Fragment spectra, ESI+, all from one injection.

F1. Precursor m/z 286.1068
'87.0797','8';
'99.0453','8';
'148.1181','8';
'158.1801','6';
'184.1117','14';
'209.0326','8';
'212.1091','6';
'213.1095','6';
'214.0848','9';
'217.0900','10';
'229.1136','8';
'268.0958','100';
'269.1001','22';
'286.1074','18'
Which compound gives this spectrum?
Ion formula probably C16H16NO4+. This scan alone may not settle the call. Confidence 0.68. RT 323 s.
Peak formulas, by exact mass: 286.1074 C16H16NO4+ precursor; 268.0958 C16H14NO3+ loss of H2O; 184.1117 C13H14N+
Ranked candidates for C16H15NO4 [M+H]+: Coumarin 343, O=C(O)c1cc2cc3c4c(c2oc1=O)CCCN4CCC3 34%; not listed 66%

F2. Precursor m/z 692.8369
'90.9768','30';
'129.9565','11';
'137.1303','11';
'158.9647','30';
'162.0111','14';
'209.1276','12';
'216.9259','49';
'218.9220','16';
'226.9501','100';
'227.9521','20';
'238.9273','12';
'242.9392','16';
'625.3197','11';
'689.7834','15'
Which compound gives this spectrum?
Reads as inorganic or metal-containing ion. Confidence 0.65. RT 420 s.

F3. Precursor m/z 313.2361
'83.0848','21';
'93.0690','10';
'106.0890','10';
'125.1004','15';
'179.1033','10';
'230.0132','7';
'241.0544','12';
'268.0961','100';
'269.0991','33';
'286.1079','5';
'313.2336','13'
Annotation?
Small ions: 93.0690 C7H9+, 83.0848 C6H11+. RT 379 s.

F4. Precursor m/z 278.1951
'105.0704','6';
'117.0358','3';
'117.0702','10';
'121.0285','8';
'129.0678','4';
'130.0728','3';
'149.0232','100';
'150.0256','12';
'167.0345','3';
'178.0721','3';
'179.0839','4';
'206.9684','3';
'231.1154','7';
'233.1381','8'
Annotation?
Small ions: 117.0702 C9H9+, 105.0704 C8H9+. RT 391 s.

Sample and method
MS platform: maXis
Run type: pooled QC
Method: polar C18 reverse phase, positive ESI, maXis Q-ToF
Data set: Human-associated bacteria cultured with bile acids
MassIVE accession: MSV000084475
